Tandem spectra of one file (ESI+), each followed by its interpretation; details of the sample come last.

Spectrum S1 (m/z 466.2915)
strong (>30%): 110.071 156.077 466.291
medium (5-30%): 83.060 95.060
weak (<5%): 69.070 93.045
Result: Tentative composition C24H40N3O6+. Likely class: Carboxylic acids and derivatives. RT = 268 s.
Assigned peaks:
  466.291 precursor
  156.077 C6H10N3O2+
  110.071 C5H8N3+
  95.060 C5H7N2+
  93.045 C5H5N2+
  83.060 C4H7N2+
  69.070 C5H9+

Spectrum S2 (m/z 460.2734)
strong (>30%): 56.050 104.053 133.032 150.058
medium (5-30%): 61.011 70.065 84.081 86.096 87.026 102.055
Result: Tentative composition C23H42NO6S+. Likely class: Carboxylic acids and derivatives. RT = 268 s.
Assigned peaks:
  150.058 C5H12NO2S+
  133.032 C5H9O2S+
  104.053 C4H10NS+
  102.055 C4H8NO2+
  87.026 C4H7S+
  86.096 C5H12N+
  84.081 C5H10N+
  70.065 C4H8N+
  61.011 C2H5S+
  56.050 C3H6N+

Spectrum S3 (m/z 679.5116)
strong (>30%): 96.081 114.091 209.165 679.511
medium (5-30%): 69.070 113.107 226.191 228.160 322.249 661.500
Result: [M+H]+ of C36H66N6O6, probably O=C1CCCCCNC(=O)CCCCCNC(=O)CCCCCNC(=O)CCCCCNC(=O)CCCCCNC(=O)CCCCCN1. Likely class: Lactams. RT = 268 s.
Assigned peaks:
  679.511 precursor
  661.500 C36H65N6O5+
  322.249 C18H32N3O2+
  228.160 C12H22NO3+
  226.191 C12H24N3O+
  209.165 C12H21N2O+
  114.091 C6H12NO+
  113.107 C6H13N2+
  96.081 C6H10N+
  69.070 C5H9+
Ranked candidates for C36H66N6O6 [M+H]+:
  O=C1CCCCCNC(=O)CCCCCNC(=O)CCCCCNC(=O)CCCCCNC(=O)CCCCCNC(=O)CCCCCN1 (0.73)
  something else (0.27)

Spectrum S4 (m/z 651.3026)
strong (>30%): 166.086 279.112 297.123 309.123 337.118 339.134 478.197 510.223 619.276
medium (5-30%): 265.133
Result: Ion C34H43N4O9+, likely [M+H]+ of C34H42N4O9; structure open. Likely class: Tetrapyrroles and derivatives. RT = 268 s.
Assigned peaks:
  619.276 C33H39N4O8+
  510.223 C27H32N3O7+
  478.197 C26H28N3O6+
  339.134 C19H19N2O4+
  337.118 C19H17N2O4+
  309.123 C18H17N2O3+
  297.123 C17H17N2O3+
  279.112 C17H15N2O2+
  265.133 C17H17N2O+
  166.086 C9H12NO2+
Ranked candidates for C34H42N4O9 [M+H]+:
  COC(=O)C1C(=O)c2c([nH]c(CC3NC(=O)C(C)=C3CCO)c2C)C1c1[nH]c(CC2NC(=O)C(CCO)=C2C)c(C)c1CCC(=O)O (in silico) (0.06)
  COC(=O)C1C(=O)c2c([nH]c(Cc3[nH]c(C=O)c(C)c3CCO)c2C)C1c1[nH]c(CC2NC(=O)C(CO)C2C)c(C)c1CCC(=O)O (in silico) (0.04)
  something else (0.90)

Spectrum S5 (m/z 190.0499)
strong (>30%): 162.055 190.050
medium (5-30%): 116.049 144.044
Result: [M+H]+ of C10H7NO3, probably Kynurenic acid, O=C(O)c1cc(=O)c2ccccc2[nH]1. Likely class: Quinolines and derivatives. RT = 268 s.
Assigned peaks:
  190.050 precursor
  162.055 C9H8NO2+
  144.044 C9H6NO+
  116.049 C8H6N+
Ranked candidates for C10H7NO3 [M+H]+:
  Kynurenic acid, O=C(O)c1cc(=O)c2ccccc2[nH]1 (0.79)
  8-hydroxy-2-quinolinecarboxylic acid, O=C(O)c1ccc2cccc(O)c2n1 (0.05)
  something else (0.16)

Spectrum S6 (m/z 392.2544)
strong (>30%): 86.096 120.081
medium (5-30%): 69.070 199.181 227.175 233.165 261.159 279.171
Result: Tentatively Leu-Leu-Phe, CC(C)CC(N)C(=O)NC(CC(C)C)C(=O)NC(Cc1ccccc1)C(=O)O or a related isomer (C21H33N3O4, [M+H]+). Likely class: Polypeptides. RT = 270 s.
Assigned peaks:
  279.171 C15H23N2O3+
  261.159 C15H21N2O2+
  233.165 C14H21N2O+
  227.175 C12H23N2O2+
  199.181 C11H23N2O+
  120.081 C8H10N+
  86.096 C5H12N+
  69.070 C5H9+
Ranked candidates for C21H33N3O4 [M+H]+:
  Leu-Leu-Phe, CC(C)CC(N)C(=O)NC(CC(C)C)C(=O)NC(Cc1ccccc1)C(=O)O (0.21)
  Ile-Leu-Phe, CCC(C)C(N)C(=O)NC(CC(C)C)C(=O)NC(Cc1ccccc1)C(=O)O (0.05)
  Leu-Ile-Phe, CCC(C)C(NC(=O)C(N)CC(C)C)C(=O)NC(Cc1ccccc1)C(=O)O (0.05)
  Ile-Ile-Phe, CCC(C)C(N)C(=O)NC(C(=O)NC(Cc1ccccc1)C(=O)O)C(C)CC (0.04)
  something else (0.65)

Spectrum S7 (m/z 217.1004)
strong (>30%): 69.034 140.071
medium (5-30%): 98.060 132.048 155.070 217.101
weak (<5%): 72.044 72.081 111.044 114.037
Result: Ion C9H17N2O2S+, likely [M+H]+ of C9H16N2O2S; structure open. Likely class: Carboxylic acids and derivatives. RT = 272 s.
Assigned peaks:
  217.101 precursor
  140.071 C7H10NO2+
  132.048 C5H10NOS+
  114.037 C5H8NS+
  98.060 C5H8NO+
  72.044 C3H6NO+
  69.034 C4H5O+

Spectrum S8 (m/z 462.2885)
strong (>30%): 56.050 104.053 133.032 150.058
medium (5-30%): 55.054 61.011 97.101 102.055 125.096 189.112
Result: Tentative composition C23H44NO6S+. RT = 273 s.
Assigned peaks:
  189.112 C9H17O4+
  150.058 C5H12NO2S+
  133.032 C5H9O2S+
  125.096 C8H13O+
  104.053 C4H10NS+
  102.055 C4H8NO2+
  97.101 C7H13+
  61.011 C2H5S+
  56.050 C3H6N+
  55.054 C4H7+

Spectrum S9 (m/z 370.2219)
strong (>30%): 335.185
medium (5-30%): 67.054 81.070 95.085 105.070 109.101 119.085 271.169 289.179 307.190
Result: Ion C19H32NO6+, likely [M+NH4]+ of C19H28O6; structure open. RT = 273 s.
Assigned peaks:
  335.185 C19H27O5+
  307.190 C18H27O4+
  289.179 C18H25O3+
  271.169 C18H23O2+
  119.085 C9H11+
  109.101 C8H13+
  105.070 C8H9+
  95.085 C7H11+
  81.070 C6H9+
  67.054 C5H7+

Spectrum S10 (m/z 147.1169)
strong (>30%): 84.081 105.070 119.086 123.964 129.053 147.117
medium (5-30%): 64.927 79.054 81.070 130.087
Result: Mass differences fit C2H4 to 119.086, C3H6 to 105.070. Small ions: 119.086 C9H11+, 105.070 C8H9+, 81.070 C6H9+, 79.054 C6H7+. RT = 273 s

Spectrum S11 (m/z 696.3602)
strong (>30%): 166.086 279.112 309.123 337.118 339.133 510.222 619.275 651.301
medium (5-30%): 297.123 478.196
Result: Mass differences fit C2H7N to 651.301. RT = 273 s

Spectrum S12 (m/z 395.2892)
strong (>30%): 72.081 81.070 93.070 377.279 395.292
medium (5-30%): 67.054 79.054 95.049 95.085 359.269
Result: Tentative composition C22H39N2O4+. A better scan would help confirm this. RT = 274 s.
Assigned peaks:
  395.292 precursor
  377.279 C22H37N2O3+
  359.269 C22H35N2O2+
  95.085 C7H11+
  95.049 C6H7O+
  93.070 C7H9+
  81.070 C6H9+
  79.054 C6H7+
  72.081 C4H10N+
  67.054 C5H7+

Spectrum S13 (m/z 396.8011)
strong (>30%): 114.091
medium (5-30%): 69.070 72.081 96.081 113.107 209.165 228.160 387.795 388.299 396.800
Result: Small ions: 114.091 C6H12NO+, 113.107 C6H13N2+, 96.081 C6H10N+, 72.081 C4H10N+, 69.070 C5H9+. RT = 274 s

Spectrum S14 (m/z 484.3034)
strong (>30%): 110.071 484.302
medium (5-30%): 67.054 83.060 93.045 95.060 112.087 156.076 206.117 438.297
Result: Ion C24H42N3O7+, likely [M+H]+ of C24H41N3O7; structure open. Likely class: Carboxylic acids and derivatives. RT = 275 s.
Assigned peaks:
  484.302 precursor
  438.297 C23H40N3O5+
  206.117 C12H16NO2+
  156.076 C6H10N3O2+
  112.087 C5H10N3+
  110.071 C5H8N3+
  95.060 C5H7N2+
  93.045 C5H5N2+
  83.060 C4H7N2+
  67.054 C5H7+

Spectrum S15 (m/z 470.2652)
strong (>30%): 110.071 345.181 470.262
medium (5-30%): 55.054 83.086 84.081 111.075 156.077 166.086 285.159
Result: Small ions: 166.086 C9H12NO2+, 156.077 C6H10N3O2+, 110.071 C5H8N3+, 84.081 C5H10N+, 83.086 C6H11+, 55.054 C4H7+. Candidate ion formulas, none certain: C26H36N3O5+ (score 0.34, explains 81%). RT = 276 s

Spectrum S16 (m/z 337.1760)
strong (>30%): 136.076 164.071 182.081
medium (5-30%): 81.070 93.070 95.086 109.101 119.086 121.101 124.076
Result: Tentative composition C17H25N2O5+. Another ion of the same compound would help confirm this. RT = 276 s.
Assigned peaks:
  182.081 C9H12NO3+
  164.071 C9H10NO2+
  136.076 C8H10NO+
  124.076 C7H10NO+
  121.101 C9H13+
  119.086 C9H11+
  109.101 C8H13+
  95.086 C7H11+
  93.070 C7H9+
  81.070 C6H9+

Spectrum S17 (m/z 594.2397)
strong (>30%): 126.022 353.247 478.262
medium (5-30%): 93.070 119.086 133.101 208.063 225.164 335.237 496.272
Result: Ion C26H44NO10S2+, likely [M+H]+ of C26H43NO10S2; structure open. Likely class: Steroids and steroid derivatives. RT = 277 s.
Assigned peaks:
  496.272 C26H42NO6S+
  353.247 C24H33O2+
  335.237 C24H31O+
  225.164 C17H21+
  208.063 C7H14NO4S+
  133.101 C10H13+
  126.022 C2H8NO3S+
  119.086 C9H11+
  93.070 C7H9+
Ranked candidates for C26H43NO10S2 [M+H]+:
  CC(CCC(=O)NCCS(=O)(=O)O)C1CCC2C3C(OS(=O)(=O)O)CC4CC(=O)CCC4(C)C3CC(O)C12C (in silico) (0.08)
  CC(CCC(=O)NCCS(=O)(=O)O)C1CCC2C3C(O)C=C4CC(OS(=O)(=O)O)CCC4(C)C3CC(O)C12C (0.07)
  CC(CCC(=O)NCCS(=O)(=O)O)C1CCC2C3C(O)CC4CC(=O)CCC4(C)C3CC(OS(=O)(=O)O)C12C (in silico) (0.06)
  something else (0.79)

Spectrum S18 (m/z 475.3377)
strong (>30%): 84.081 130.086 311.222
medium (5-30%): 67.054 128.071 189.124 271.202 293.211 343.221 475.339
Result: Tentative composition C24H47N2O7+. RT = 278 s.
Assigned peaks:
  475.339 precursor
  343.221 C17H31N2O5+
  311.222 C18H31O4+
  271.202 C14H27N2O3+
  189.124 C8H17N2O3+
  130.086 C6H12NO2+
  128.071 C6H10NO2+
  84.081 C5H10N+
  67.054 C5H7+

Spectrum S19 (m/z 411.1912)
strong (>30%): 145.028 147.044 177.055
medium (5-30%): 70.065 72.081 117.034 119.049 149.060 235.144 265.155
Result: [M+H]+ of C23H26N2O5, probably COc1cc(C=CC(=O)NCCCCNC(=O)C=Cc2ccc(O)cc2)ccc1O. Likely class: Cinnamic acids and derivatives. RT = 282 s.
Assigned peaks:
  265.155 C14H21N2O3+
  235.144 C13H19N2O2+
  177.055 C10H9O3+ feruloyl acylium
  149.060 C9H9O2+
  147.044 C9H7O2+ coumaroyl acylium
  145.028 C9H5O2+
  119.049 C8H7O+
  117.034 C8H5O+
  72.081 C4H10N+
  70.065 C4H8N+
Ranked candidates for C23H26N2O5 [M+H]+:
  COc1cc(C=CC(=O)NCCCCNC(=O)C=Cc2ccc(O)cc2)ccc1O (0.73)
  Coumaroyl feruloylputrescine, COc1cc(C=CC(=O)N(CCCCN)C(=O)C=Cc2ccc(O)cc2)ccc1O (0.04)
  something else (0.23)

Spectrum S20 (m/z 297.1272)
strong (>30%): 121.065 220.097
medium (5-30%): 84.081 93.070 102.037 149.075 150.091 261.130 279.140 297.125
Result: Ion C14H21N2O3S+, likely [M+H]+ of C14H20N2O3S; structure open. RT = 284 s.
Assigned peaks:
  297.125 precursor
  220.097 C12H14NO3+
  150.091 C9H12NO+
  149.075 C5H13N2OS+
  121.065 C8H9O+
  102.037 C4H8NS+
  93.070 C7H9+
  84.081 C5H10N+

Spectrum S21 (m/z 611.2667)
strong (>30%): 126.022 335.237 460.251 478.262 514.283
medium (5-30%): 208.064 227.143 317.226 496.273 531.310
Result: Ion C26H47N2O10S2+, likely [M+NH4]+ of C26H43NO10S2; structure open. RT = 284 s.
Assigned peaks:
  531.310 C26H47N2O7S+
  514.283 C26H44NO7S+
  227.143 C16H19O+
  208.064 C7H14NO4S+
  126.022 C2H8NO3S+
Ranked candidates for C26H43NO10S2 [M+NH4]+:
  CC(CCC(=O)NCCS(=O)(=O)O)C1CCC2C3C(=O)CC4CC(OS(=O)(=O)O)CCC4(C)C3CC(O)C12C (in silico) (0.06)
  CC(CCC(=O)NCCS(=O)(=O)O)C1CCC2C3C(OS(=O)(=O)O)CC4CC(=O)CCC4(C)C3CC(O)C12C (in silico) (0.04)
  something else (0.90)

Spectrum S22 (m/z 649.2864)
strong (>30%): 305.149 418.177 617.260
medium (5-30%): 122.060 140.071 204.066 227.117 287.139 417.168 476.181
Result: Tentative composition C34H41N4O9+. RT = 285 s.
Assigned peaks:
  617.260 C33H37N4O8+
  476.181 C26H26N3O6+
  418.177 C24H24N3O4+
  417.168 C26H25O5+
  305.149 C16H21N2O4+
  287.139 C16H19N2O3+
  227.117 C14H15N2O+
  204.066 C11H10NO3+
  140.071 C7H10NO2+
  122.060 C7H8NO+

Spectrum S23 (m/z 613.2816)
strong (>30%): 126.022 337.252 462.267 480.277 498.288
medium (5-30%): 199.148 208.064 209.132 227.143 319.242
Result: The ion is C26H49N2O10S2+. Likely class: Steroids and steroid derivatives. RT = 288 s.
Assigned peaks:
  227.143 C16H19O+
  208.064 C7H14NO4S+
  199.148 C15H19+
  126.022 C2H8NO3S+

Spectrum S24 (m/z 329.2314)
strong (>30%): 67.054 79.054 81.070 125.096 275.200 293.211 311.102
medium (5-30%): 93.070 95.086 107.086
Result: A weak lead: FA 18:2;O3, C18H32O5, [M+H]+. RT = 290 s.
Assigned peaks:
  293.211 C18H29O3+
  275.200 C18H27O2+
  125.096 C8H13O+
  107.086 C8H11+
  95.086 C7H11+
  93.070 C7H9+
  81.070 C6H9+
  79.054 C6H7+
  67.054 C5H7+

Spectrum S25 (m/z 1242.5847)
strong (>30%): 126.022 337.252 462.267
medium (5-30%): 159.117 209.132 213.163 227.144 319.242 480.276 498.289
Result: Small ions: 159.117 C12H15+. RT = 291 s

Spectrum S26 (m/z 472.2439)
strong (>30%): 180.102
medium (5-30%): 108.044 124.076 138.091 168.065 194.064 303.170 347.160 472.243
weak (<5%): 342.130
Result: Tentative composition C25H34N3O6+. Another ion of the same compound would help confirm this. RT = 292 s.
Assigned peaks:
  472.243 precursor
  347.160 C18H23N2O5+
  303.170 C17H23N2O3+
  180.102 C10H14NO2+
  168.065 C8H10NO3+
  138.091 C8H12NO+
  124.076 C7H10NO+
  108.044 C6H6NO+

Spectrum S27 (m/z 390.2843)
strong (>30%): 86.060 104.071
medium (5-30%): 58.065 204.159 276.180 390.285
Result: Tentative composition C20H40NO6+. A better scan would help confirm this. RT = 293 s.
Assigned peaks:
  390.285 precursor
  276.180 C13H26NO5+
  204.159 C10H22NO3+
  104.071 C4H10NO2+
  86.060 C4H8NO+
  58.065 C3H8N+

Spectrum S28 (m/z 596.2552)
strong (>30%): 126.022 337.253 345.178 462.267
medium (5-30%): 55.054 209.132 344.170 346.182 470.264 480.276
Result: The ion is C26H46NO10S2+. Likely class: Steroids and steroid derivatives. RT = 294 s.
Assigned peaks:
  344.170 C16H26NO7+
  337.253 C24H33O+
  209.132 C16H17+
  126.022 C2H8NO3S+
  55.054 C4H7+

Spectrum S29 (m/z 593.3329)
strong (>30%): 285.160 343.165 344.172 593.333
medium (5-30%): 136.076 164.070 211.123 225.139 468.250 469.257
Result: Ion C33H45N4O6+, likely [M+H]+ of C33H44N4O6; structure open. Likely class: Tetrapyrroles and derivatives. RT = 295 s.
Assigned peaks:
  593.333 precursor
  468.250 C26H34N3O5+
  344.172 C19H24N2O4+•
  343.165 C19H23N2O4+
  285.160 C17H21N2O2+
  225.139 C15H17N2+
  211.123 C14H15N2+
  164.070 C9H10NO2+
  136.076 C8H10NO+
Ranked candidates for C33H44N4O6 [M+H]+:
  CCC1=C(C)C(CC2=NC(=Cc3[nH]c(CC4NC(=O)C(C)C4CC)c(C)c3CCC(=O)O)C(CCC(=O)O)=C2C)NC1=O (in silico) (0.17)
  something else (0.83)

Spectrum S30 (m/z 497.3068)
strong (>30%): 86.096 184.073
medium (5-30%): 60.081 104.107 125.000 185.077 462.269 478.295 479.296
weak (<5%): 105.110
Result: A weak lead: PC 15:0, C23H46NO8P, [M+H]+. The selected precursor is its M+1 isotope peak. RT = 295 s

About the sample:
Species: Mus musculus
Instrument: Q Exactive
Preparation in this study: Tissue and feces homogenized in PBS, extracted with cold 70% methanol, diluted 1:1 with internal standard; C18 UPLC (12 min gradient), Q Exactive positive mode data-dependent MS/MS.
Genotype: heterozygous Baat knockout
Extract: 70% methanol
Material: feces
Dataset: BAAT knockout mouse metabolome
MassIVE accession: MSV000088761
